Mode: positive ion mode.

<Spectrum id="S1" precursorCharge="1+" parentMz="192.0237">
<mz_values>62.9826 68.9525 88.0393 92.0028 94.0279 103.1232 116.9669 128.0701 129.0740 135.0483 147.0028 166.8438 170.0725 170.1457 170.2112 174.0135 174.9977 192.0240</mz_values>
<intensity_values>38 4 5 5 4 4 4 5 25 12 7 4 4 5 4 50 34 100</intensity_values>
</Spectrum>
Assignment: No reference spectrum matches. No formula scored well. Precursor loses NH3 to 174.9977, H2O to 174.0135, CH3NO to 147.0028, C5H7NO3 to 62.9826. It comes off at 107 s.

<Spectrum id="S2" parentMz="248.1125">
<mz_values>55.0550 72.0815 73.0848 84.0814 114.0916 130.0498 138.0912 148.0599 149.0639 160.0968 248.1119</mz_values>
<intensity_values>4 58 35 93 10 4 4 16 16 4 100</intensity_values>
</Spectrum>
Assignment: Likely formula C10H17NO6 ([M+H]+, ion C10H18NO6+). Class: Carboxylic acids and derivatives. Estimated probability 0.79. It comes off at 131 s.
Assigned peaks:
- 55.0550 = C4H7+
- 72.0815 = C4H10N+
- 84.0814 = C5H10N+
- 114.0916 = C6H12NO+
- 130.0498 = C5H8NO3+
- 138.0912 = C8H12NO+
- 148.0599 = C5H10NO4+
- 160.0968 = C7H14NO3+ (loss of C3H4O3)
- 248.1119 = C10H18NO6+ (precursor)

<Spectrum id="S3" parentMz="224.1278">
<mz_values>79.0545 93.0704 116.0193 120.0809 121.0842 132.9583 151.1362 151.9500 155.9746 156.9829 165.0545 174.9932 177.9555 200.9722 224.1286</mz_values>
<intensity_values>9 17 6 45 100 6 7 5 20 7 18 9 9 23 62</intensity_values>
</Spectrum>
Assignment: Tentative composition C12H18NO3+. The call may need more than this one scan. Much of the strong signal is not assigned to this ion. It comes off at 279 s.

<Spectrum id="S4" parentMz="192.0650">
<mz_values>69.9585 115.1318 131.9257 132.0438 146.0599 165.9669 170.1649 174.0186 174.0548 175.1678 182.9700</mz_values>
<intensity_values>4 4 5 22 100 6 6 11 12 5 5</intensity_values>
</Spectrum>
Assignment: Tentative composition C10H10NO3+. Another ion of the same compound would help confirm this. Estimated probability 0.90. It comes off at 493 s.
Assigned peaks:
- 132.0438 = C8H6NO+ (loss of C2H4O2)
- 146.0599 = C9H8NO+ (loss of CH2O2)
- 174.0548 = C10H8NO2+ (loss of H2O)

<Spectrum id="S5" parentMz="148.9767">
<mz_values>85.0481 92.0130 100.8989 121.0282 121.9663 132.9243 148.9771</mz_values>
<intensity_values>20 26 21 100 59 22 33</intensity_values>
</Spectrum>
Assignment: Reads as inorganic or metal-containing ion. This scan alone may not settle the call. Estimated probability 0.78. It comes off at 534 s.

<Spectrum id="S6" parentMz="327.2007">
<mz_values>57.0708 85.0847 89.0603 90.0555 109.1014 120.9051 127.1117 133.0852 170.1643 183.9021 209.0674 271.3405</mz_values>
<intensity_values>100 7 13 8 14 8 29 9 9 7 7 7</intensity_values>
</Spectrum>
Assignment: Likely heptaethylene glycol, OCCOCCOCCOCCOCCOCCOCCO (C14H30O8, [M+H]+). Class: Organooxygen compounds. Estimated probability 0.88. It comes off at 582 s.
Assigned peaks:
- 57.0708 = C4H9+
- 89.0603 = C4H9O2+ (*CCOCCO)
- 109.1014 = C8H13+
- 127.1117 = C8H15O+
Chance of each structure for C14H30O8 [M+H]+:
- heptaethylene glycol, OCCOCCOCCOCCOCCOCCOCCO 0.88
- none of these 0.12

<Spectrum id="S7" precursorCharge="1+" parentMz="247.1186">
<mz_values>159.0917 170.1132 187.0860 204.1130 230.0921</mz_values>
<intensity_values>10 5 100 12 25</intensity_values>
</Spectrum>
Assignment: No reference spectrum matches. No formula scored well. Precursor loses NH3 to 230.0921, HNCO to 204.1130. Small ions: 159.0917 C10H11N2+. It comes off at 683 s.

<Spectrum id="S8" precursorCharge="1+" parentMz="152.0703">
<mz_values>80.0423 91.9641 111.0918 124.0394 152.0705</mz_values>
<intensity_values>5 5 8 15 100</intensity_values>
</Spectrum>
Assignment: Likely formula C8H9NO2 ([M+H]+, ion C8H10NO2+). It comes off at 688 s.

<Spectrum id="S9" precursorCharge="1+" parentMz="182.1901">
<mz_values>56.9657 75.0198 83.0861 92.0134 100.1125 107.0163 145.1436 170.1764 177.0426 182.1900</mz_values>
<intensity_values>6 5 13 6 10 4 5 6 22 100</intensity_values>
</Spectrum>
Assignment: Tentative composition C12H24N+. It comes off at 700 s.

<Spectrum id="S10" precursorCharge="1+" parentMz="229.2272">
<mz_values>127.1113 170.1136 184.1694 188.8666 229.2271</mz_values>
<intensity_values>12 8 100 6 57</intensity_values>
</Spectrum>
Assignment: Likely formula C13H28N2O ([M+H]+, ion C13H29N2O+). Estimated probability 0.90. It comes off at 824 s.
Assigned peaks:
- 127.1113 = C8H15O+
- 184.1694 = C11H22NO+ (loss of C2H7N)
- 229.2271 = C13H29N2O+ (precursor)
Chance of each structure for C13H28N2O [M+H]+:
- N-[3-(dimethylamino)propyl]octanamide, CCCCCCCC(=O)NCCCN(C)C 0.22
- N-[2-(dimethylamino)ethyl]nonanamide, CCCCCCCCC(=O)NCCN(C)C 0.03
- none of these 0.75

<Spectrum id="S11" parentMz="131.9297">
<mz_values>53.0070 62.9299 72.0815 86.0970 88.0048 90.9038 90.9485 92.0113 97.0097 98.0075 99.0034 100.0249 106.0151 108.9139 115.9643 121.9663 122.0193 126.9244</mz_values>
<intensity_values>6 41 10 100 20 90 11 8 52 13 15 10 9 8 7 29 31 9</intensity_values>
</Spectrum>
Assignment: Reads as iron adduct ion (FeC2H3NCl+). Estimated probability 0.97. It comes off at 829 s.

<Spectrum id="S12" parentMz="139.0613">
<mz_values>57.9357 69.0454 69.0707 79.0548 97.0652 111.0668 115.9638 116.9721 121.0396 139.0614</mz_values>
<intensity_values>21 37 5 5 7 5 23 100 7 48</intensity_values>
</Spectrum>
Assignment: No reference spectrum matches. No formula scored well. Small ions: 97.0652 C6H9O+. It comes off at 988 s.

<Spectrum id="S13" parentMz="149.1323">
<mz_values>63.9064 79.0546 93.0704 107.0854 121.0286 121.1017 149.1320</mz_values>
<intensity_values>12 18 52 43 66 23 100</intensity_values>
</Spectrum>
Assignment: Composition C11H17+; not identified further. Estimated probability 1.00. It comes off at 1124 s.
Assigned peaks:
- 79.0546 = C6H7+ (loss of C5H10)
- 93.0704 = C7H9+ (loss of C4H8)
- 107.0854 = C8H11+ (loss of C3H6)
- 121.1017 = C9H13+ (loss of C2H4)
- 149.1320 = C11H17+ (precursor)

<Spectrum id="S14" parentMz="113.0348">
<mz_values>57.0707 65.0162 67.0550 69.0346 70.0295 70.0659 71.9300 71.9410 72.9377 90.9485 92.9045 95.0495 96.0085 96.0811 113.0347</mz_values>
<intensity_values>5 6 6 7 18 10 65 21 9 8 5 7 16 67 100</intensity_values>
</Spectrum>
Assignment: Tentative composition C4H5N2O2+. It comes off at 1149 s.

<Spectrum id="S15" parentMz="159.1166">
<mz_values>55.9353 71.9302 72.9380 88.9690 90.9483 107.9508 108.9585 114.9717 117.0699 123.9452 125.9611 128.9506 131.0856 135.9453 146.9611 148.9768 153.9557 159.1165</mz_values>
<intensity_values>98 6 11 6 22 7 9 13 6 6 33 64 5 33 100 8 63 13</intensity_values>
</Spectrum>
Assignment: Reads as inorganic or metal-containing ion. Estimated probability 0.80. It comes off at 1259 s.

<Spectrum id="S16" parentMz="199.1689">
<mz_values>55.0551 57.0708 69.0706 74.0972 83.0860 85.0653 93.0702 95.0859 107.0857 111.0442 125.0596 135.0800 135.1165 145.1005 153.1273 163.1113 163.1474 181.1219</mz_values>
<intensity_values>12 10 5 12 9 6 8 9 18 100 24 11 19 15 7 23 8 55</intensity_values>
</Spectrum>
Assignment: Likely formula C12H22O2 ([M+H]+, ion C12H23O2+). Much of the strong signal is not assigned to this ion. It comes off at 1305 s.

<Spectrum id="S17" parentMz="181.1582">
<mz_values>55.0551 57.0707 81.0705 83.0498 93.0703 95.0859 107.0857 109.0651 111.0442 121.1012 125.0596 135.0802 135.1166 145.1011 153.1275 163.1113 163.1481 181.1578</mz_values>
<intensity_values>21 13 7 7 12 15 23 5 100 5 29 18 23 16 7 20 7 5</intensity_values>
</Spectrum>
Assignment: Composition C12H21O+; not identified further. Much of the strong signal is not assigned to this ion. It comes off at 1305 s.

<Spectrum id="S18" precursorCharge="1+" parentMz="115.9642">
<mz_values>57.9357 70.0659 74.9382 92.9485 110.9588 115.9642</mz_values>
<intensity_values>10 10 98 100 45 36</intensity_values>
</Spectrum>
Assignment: Reads as inorganic or metal-containing ion. Estimated probability 0.80. It comes off at 1501 s.

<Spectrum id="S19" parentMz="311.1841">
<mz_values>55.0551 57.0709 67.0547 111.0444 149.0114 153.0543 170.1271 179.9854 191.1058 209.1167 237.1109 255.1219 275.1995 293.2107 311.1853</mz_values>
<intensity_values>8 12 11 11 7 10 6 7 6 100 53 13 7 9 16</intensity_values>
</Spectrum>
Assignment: Tentative composition C17H27O5+. The call may need more than this one scan. It comes off at 1516 s.

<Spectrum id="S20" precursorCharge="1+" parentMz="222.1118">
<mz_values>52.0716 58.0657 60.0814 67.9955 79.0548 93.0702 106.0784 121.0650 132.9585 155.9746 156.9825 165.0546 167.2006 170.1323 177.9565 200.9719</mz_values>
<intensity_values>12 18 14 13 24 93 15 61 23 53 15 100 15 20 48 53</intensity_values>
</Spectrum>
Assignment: Tentative composition C12H16NO3+. The call may need more than this one scan. Estimated probability 0.82. It comes off at 1583 s.
Assigned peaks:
- 58.0657 = C3H8N+
- 60.0814 = C3H10N+
- 79.0548 = C6H7+
- 93.0702 = C7H9+
- 106.0784 = C8H10+•
- 121.0650 = C8H9O+
- 165.0546 = C9H9O3+ (loss of C3H7N)

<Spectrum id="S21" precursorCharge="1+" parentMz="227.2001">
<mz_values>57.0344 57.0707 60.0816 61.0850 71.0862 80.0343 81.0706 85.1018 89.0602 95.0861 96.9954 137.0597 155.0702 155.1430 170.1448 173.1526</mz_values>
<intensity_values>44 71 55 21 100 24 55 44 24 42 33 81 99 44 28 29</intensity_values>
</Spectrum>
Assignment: Likely formula C14H26O2 ([M+H]+, ion C14H27O2+). Estimated probability 0.88. It comes off at 1587 s.
Assigned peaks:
- 57.0344 = C3H5O+
- 57.0707 = C4H9+
- 71.0862 = C5H11+
- 81.0706 = C6H9+
- 85.1018 = C6H13+
- 95.0861 = C7H11+
- 155.1430 = C10H19O+ (loss of C4H8O)
Chance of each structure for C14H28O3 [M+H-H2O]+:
- 2-hydroxybutyl decanoate, CCCCCCCCCC(=O)OCC(O)CC 0.13
- none of these 0.87

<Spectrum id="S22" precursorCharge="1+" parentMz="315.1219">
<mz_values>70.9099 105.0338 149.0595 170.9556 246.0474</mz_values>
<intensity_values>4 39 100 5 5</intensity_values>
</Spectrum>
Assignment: [M+H]+ of C18H18O5; best candidate, uncertain: Diethylene glycol dibenzoate, O=C(OCCOCCOC(=O)c1ccccc1)c1ccccc1. Estimated probability 0.65. It comes off at 1749 s.
Assigned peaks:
- 105.0338 = C7H5O+
- 149.0595 = C9H9O2+
Chance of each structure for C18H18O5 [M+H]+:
- Diethylene glycol dibenzoate, O=C(OCCOCCOC(=O)c1ccccc1)c1ccccc1 0.65
- none of these 0.35

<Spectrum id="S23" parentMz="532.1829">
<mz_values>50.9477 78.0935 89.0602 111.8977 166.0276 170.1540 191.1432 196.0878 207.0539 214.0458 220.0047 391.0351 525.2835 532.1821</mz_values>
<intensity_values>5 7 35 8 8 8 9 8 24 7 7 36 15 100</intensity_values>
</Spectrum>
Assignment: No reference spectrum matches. No formula scored well. Small ions: 170.1540 C10H20NO+, 89.0602 C4H9O2+. Possible markers: 89.0602 (polyethylene glycol unit). It comes off at 1791 s.

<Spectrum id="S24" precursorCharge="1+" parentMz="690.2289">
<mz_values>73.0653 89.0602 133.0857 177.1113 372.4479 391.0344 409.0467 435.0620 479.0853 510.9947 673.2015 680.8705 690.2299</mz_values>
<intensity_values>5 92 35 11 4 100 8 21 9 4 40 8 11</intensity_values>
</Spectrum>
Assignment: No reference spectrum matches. No formula scored well. Small ions: 89.0602 C4H9O2+, 73.0653 C4H9O+. Possible markers: 89.0602 (polyethylene glycol unit). It comes off at 1800 s.

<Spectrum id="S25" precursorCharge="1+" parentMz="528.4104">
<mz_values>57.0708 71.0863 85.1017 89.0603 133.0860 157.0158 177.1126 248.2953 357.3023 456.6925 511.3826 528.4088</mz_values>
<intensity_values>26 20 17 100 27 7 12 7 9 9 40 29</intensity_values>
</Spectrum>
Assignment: Tentatively CCCCCCCCCCOCCOCCOCCOCCOCCOCCOCCOCCO or a related isomer (C26H54O9, [M+NH4]+). Class: Organooxygen compounds. Estimated probability 0.69. It comes off at 1968 s.
Assigned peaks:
- 57.0708 = C4H9+
- 71.0863 = C5H11+
- 85.1017 = C6H13+
- 89.0603 = C4H9O2+
- 133.0860 = C6H13O3+
- 177.1126 = C8H17O4+
- 528.4088 = C26H58NO9+ (precursor)
Chance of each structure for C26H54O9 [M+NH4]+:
- CCCCCCCCCCOCCOCCOCCOCCOCCOCCOCCOCCO 0.69
- none of these 0.31

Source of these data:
Instrument: Q Exactive
Study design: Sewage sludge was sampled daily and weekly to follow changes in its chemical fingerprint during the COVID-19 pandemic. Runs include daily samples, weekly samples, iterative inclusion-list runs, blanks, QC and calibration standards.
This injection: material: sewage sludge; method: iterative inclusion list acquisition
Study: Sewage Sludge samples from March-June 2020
